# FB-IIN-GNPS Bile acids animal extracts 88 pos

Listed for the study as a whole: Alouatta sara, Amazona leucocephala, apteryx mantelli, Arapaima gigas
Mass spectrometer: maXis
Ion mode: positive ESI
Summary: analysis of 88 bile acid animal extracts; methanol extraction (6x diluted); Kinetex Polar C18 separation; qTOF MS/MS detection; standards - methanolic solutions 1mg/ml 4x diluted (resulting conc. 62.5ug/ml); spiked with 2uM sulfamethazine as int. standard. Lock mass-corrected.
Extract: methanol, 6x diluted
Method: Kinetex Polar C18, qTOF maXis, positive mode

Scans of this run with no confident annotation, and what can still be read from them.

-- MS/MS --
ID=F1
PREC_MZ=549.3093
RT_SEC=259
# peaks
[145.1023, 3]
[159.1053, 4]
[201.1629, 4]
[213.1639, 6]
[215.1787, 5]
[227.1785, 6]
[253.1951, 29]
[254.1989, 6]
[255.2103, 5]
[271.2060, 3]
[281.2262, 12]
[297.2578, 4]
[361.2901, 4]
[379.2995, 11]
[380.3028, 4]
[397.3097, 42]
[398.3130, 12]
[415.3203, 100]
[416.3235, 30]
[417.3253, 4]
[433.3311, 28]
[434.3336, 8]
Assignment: Best ion formula, uncertain: C27H49O9S+. This ion alone may not settle the call.

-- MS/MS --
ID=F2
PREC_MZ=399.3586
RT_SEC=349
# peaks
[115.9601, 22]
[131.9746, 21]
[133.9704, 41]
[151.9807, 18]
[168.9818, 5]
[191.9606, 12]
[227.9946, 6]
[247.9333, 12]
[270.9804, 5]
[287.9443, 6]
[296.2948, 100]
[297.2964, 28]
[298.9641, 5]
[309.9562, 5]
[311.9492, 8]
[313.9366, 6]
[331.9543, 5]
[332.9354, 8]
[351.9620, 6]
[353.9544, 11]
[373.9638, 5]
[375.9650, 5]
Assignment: C23H47N2O3+; most likely C23H46N2O3 as [M+H]+. No structure assigned. Some main peaks are unassigned, so the spectrum may be mixed.

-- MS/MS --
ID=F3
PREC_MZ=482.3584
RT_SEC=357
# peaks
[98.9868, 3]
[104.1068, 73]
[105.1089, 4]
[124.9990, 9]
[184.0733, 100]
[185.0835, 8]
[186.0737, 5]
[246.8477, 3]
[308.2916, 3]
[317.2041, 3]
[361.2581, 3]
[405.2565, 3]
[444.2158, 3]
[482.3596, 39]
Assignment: Probably LPC O-16:0, C24H52NO6P, as [M+H]+.
Peak formulas, by exact mass: 104.1068: C5H14NO+ | 124.9990: C2H6O4P+ | 184.0733: C5H15NO4P+ | 482.3596: C24H53NO6P+ (precursor)

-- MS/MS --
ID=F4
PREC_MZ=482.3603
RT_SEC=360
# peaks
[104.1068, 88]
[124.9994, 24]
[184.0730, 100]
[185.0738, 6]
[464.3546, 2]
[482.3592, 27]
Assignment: Probably LPC O-16:0, C24H52NO6P, as [M+H]+.
Peak formulas, by exact mass: 104.1068: C5H14NO+ | 124.9994: C2H6O4P+ | 184.0730: C5H15NO4P+ | 482.3592: C24H53NO6P+ (precursor)

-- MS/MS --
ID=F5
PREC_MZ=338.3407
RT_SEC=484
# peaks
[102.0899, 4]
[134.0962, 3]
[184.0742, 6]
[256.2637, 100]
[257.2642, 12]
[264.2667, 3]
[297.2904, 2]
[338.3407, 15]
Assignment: [M+H]+ of C22H43NO; a weak lead is N-cyclohexylhexadecanamide, CCCCCCCCCCCCCCCC(=O)NC1CCCCC1 or something close to it. This scan alone may not settle the call.
Peak formulas, by exact mass: 256.2637: C16H34NO+ loss of C6H10 | 338.3407: C22H44NO+ (precursor)
Ranked candidates for C22H43NO [M+H]+: N-cyclohexylhexadecanamide, CCCCCCCCCCCCCCCC(=O)NC1CCCCC1, p=0.67 | not listed, p=0.33

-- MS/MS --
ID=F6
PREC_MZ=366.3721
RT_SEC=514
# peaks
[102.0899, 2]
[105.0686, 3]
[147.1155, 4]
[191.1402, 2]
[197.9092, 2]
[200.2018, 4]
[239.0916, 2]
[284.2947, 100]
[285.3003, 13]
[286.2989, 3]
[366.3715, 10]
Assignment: Best ion formula, uncertain: C24H48NO+. This scan alone may not settle the call.
Peak formulas, by exact mass: 284.2947: C18H38NO+ loss of C6H10 | 366.3715: C24H48NO+ (precursor)

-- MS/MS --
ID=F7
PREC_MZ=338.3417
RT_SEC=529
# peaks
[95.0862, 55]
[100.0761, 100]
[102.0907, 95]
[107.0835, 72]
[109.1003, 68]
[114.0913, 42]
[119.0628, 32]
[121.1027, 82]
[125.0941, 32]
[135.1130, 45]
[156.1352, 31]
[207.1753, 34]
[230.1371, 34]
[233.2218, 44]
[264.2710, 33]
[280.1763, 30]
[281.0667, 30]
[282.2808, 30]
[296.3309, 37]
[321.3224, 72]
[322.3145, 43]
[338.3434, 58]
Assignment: The ion is C22H44NO+. Some main peaks are unassigned, so the spectrum may be mixed.

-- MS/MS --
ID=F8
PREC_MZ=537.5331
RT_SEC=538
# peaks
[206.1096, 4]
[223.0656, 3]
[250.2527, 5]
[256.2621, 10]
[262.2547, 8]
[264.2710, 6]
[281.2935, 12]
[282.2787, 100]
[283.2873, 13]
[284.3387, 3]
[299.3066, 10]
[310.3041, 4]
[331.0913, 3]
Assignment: [M+H]+ of C34H68N2O2; a weak lead is N-[2-(hexadecanoylamino)ethyl]hexadecanamide, CCCCCCCCCCCCCCCC(=O)NCCNC(=O)CCCCCCCCCCCCCCC or something close to it.
Peak formulas, by exact mass: 250.2527: C17H32N+ | 282.2787: C18H36NO+ | 299.3066: C18H39N2O+
Ranked candidates for C34H68N2O2 [M+H]+: N-[2-(hexadecanoylamino)ethyl]hexadecanamide, CCCCCCCCCCCCCCCC(=O)NCCNC(=O)CCCCCCCCCCCCCCC, p=0.55 | not listed, p=0.45

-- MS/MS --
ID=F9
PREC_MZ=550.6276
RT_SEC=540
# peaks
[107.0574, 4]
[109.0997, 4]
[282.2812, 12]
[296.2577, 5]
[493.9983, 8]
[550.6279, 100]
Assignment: Best ion formula, uncertain: C38H80N+.

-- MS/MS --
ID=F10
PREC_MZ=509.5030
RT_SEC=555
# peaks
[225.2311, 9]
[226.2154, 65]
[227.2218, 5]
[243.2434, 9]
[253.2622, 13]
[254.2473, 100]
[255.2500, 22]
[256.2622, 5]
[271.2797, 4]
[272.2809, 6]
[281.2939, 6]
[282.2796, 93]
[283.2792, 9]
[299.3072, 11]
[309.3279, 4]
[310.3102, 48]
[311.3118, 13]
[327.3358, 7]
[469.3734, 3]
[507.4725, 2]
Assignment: [M+H]+ of C32H64N2O2; a weak lead is N-[2-(tetradecanoylamino)ethyl]hexadecanamide, CCCCCCCCCCCCCCCC(=O)NCCNC(=O)CCCCCCCCCCCCC or something close to it.
Peak formulas, by exact mass: 243.2434: C14H31N2O+ | 254.2473: C16H32NO+ | 281.2939: C18H37N2+ | 282.2796: C18H36NO+ | 310.3102: C20H40NO+ | 327.3358: C20H43N2O+
Ranked candidates for C32H64N2O2 [M+H]+: N-[2-(tetradecanoylamino)ethyl]hexadecanamide, CCCCCCCCCCCCCCCC(=O)NCCNC(=O)CCCCCCCCCCCCC, p=0.50 | not listed, p=0.50

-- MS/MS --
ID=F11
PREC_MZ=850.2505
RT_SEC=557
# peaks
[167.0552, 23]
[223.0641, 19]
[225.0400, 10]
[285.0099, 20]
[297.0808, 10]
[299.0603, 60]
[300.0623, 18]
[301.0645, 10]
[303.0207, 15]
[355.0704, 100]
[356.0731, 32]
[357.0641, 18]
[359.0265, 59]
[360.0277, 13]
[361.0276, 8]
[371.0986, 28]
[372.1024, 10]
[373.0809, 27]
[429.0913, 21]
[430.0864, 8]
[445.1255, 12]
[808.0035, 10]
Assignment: Reads as siloxane background ion.

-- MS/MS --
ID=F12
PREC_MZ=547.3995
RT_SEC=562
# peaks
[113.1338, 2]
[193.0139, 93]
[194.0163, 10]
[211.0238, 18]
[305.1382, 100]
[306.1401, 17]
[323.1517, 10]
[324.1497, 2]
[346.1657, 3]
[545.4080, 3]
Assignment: C33H55O6+; most likely C33H54O6 as [M+H]+. No structure assigned. Class: Benzene and substituted derivatives.
Peak formulas, by exact mass: 193.0139: C9H5O5+ | 211.0238: C9H7O6+ | 305.1382: C17H21O5+
Ranked candidates for C33H54O6 [M+H]+: Tris(2-ethylhexyl)trimellitate, CCCCC(CC)COC(=O)c1ccc(C(=O)OCC(CC)CCCC)c(C(=O)OCC(CC)CCCC)c1, p=0.27 | trioctyl benzene-1,2,4-tricarboxylate, CCCCCCCCOC(=O)c1ccc(C(=O)OCCCCCCCC)c(C(=O)OCCCCCCCC)c1, p=0.19 | tris(6-methylheptyl) benzene-1,2,4-tricarboxylate, CC(C)CCCCCOC(=O)c1ccc(C(=O)OCCCCCC(C)C)c(C(=O)OCCCCCC(C)C)c1, p=0.05 | trioctan-2-yl benzene-1,2,4-tricarboxylate, CCCCCCC(C)OC(=O)c1ccc(C(=O)OC(C)CCCCCC)c(C(=O)OC(C)CCCCCC)c1, p=0.04 | not listed, p=0.45

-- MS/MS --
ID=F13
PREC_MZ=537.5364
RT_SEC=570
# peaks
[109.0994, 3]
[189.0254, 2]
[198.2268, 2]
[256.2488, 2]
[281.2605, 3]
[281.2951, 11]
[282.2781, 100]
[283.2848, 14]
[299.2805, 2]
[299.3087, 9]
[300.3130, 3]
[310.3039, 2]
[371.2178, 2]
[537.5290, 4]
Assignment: Best ion formula, uncertain: C34H69N2O2+. This scan alone may not settle the call.
Peak formulas, by exact mass: 281.2951: C18H37N2+ | 282.2781: C18H36NO+ | 537.5290: C34H69N2O2+ (precursor)
Ranked candidates for C34H68N2O2 [M+H]+: N-[2-(hexadecanoylamino)ethyl]hexadecanamide, CCCCCCCCCCCCCCCC(=O)NCCNC(=O)CCCCCCCCCCCCCCC, p=0.27 | not listed, p=0.73

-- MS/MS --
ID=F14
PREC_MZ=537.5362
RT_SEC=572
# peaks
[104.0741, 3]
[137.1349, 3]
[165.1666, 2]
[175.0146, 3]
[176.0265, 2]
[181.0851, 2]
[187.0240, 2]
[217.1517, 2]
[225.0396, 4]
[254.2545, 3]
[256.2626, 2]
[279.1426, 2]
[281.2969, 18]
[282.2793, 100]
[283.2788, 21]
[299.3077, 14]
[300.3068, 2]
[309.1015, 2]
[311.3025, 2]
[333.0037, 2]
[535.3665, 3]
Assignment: Best ion formula, uncertain: C34H69N2O2+. This scan alone may not settle the call.
Peak formulas, by exact mass: 282.2793: C18H36NO+
Ranked candidates for C34H68N2O2 [M+H]+: N-[2-(hexadecanoylamino)ethyl]hexadecanamide, CCCCCCCCCCCCCCCC(=O)NCCNC(=O)CCCCCCCCCCCCCCC, p=0.31 | not listed, p=0.69

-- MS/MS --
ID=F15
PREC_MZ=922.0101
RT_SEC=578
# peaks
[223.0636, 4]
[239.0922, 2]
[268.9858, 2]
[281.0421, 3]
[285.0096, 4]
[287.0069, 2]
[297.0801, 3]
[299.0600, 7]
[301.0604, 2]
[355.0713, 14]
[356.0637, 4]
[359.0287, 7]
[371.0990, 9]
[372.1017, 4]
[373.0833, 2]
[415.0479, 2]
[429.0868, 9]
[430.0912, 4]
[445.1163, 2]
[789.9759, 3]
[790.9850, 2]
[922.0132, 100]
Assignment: Reads as siloxane background ion.

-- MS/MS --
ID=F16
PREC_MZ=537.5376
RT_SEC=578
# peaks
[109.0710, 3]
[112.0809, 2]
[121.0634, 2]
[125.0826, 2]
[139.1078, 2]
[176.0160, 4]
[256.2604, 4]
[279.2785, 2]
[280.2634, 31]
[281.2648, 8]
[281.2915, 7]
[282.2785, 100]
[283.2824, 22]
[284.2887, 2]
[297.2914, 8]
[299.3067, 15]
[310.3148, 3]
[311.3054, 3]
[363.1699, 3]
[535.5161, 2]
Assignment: [M+H]+ of C34H68N2O2; a weak lead is N-[2-(hexadecanoylamino)ethyl]hexadecanamide, CCCCCCCCCCCCCCCC(=O)NCCNC(=O)CCCCCCCCCCCCCCC or something close to it. This scan alone may not settle the call.
Peak formulas, by exact mass: 280.2634: C18H34NO+ | 282.2785: C18H36NO+ | 299.3067: C18H39N2O+
Ranked candidates for C34H68N2O2 [M+H]+: N-[2-(hexadecanoylamino)ethyl]hexadecanamide, CCCCCCCCCCCCCCCC(=O)NCCNC(=O)CCCCCCCCCCCCCCC, p=0.50 | not listed, p=0.50

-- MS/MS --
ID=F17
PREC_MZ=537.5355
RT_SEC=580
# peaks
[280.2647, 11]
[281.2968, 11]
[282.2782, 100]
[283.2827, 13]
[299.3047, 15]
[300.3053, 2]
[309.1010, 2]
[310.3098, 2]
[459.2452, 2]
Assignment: C34H69N2O2+; most likely C34H68N2O2 as [M+H]+. No structure assigned. This scan alone may not settle the call.
Peak formulas, by exact mass: 282.2782: C18H36NO+ | 299.3047: C18H39N2O+
Ranked candidates for C34H68N2O2 [M+H]+: N-[2-(hexadecanoylamino)ethyl]hexadecanamide, CCCCCCCCCCCCCCCC(=O)NCCNC(=O)CCCCCCCCCCCCCCC, p=0.36 | not listed, p=0.64

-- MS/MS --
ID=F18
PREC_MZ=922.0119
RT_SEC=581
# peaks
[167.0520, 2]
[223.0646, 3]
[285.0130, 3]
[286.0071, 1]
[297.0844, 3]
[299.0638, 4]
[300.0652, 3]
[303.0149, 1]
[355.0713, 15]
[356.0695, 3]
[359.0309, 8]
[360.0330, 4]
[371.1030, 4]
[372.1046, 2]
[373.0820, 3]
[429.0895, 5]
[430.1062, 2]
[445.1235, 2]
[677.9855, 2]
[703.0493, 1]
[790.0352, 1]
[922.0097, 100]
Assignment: Reads as siloxane background ion.

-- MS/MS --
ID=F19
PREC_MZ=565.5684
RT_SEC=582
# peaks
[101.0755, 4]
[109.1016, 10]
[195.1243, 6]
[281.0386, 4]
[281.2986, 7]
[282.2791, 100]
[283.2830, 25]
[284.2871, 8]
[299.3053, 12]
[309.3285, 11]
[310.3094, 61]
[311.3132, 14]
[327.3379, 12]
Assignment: [M+H]+ of C36H72N2O2; a weak lead is N-[2-(hexadecanoylamino)ethyl]octadecanamide, CCCCCCCCCCCCCCCCCC(=O)NCCNC(=O)CCCCCCCCCCCCCCC or something close to it. Class: Fatty Acyls.
Peak formulas, by exact mass: 109.1016: C8H13+ | 282.2791: C18H36NO+ | 299.3053: C18H39N2O+ | 310.3094: C20H40NO+ | 327.3379: C20H43N2O+
Ranked candidates for C36H72N2O2 [M+H]+: N-[2-(hexadecanoylamino)ethyl]octadecanamide, CCCCCCCCCCCCCCCCCC(=O)NCCNC(=O)CCCCCCCCCCCCCCC, p=0.42 | not listed, p=0.58

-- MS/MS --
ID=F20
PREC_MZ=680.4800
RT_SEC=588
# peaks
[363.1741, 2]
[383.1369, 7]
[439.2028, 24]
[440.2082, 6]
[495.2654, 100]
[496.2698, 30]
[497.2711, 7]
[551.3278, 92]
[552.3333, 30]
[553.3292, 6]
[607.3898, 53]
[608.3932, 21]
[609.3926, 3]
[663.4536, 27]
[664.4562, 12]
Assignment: Likely Tris(2,4-di-tert-butylphenyl)phosphate, CC(C)(C)c1ccc(OP(=O)(Oc2ccc(C(C)(C)C)cc2C(C)(C)C)Oc2ccc(C(C)(C)C)cc2C(C)(C)C)c(C(C)(C)C)c1 (C42H63O4P, [M+NH4]+).
Peak formulas, by exact mass: 439.2028: C26H32O4P+ | 495.2654: C30H40O4P+ | 551.3278: C34H48O4P+ | 607.3898: C38H56O4P+ loss of C4H11N | 663.4536: C42H64O4P+ loss of NH3
Ranked candidates for C42H63O4P [M+NH4]+: Tris(2,4-di-tert-butylphenyl)phosphate, CC(C)(C)c1ccc(OP(=O)(Oc2ccc(C(C)(C)C)cc2C(C)(C)C)Oc2ccc(C(C)(C)C)cc2C(C)(C)C)c(C(C)(C)C)c1, p=0.80 | not listed, p=0.20

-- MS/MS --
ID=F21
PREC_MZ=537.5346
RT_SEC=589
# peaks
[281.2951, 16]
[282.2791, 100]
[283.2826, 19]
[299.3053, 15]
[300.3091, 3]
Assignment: [M+H]+ of C34H68N2O2; a weak lead is N-[2-(hexadecanoylamino)ethyl]hexadecanamide, CCCCCCCCCCCCCCCC(=O)NCCNC(=O)CCCCCCCCCCCCCCC or something close to it. Class: Fatty Acyls.
Peak formulas, by exact mass: 281.2951: C18H37N2+ | 282.2791: C18H36NO+ | 299.3053: C18H39N2O+
Ranked candidates for C34H68N2O2 [M+H]+: N-[2-(hexadecanoylamino)ethyl]hexadecanamide, CCCCCCCCCCCCCCCC(=O)NCCNC(=O)CCCCCCCCCCCCCCC, p=0.57 | not listed, p=0.43

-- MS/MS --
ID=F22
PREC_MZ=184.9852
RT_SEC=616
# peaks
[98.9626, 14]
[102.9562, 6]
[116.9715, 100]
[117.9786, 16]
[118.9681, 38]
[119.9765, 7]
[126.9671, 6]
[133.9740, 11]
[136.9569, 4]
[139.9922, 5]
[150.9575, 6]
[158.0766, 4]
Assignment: Reads as inorganic or metal-containing ion.
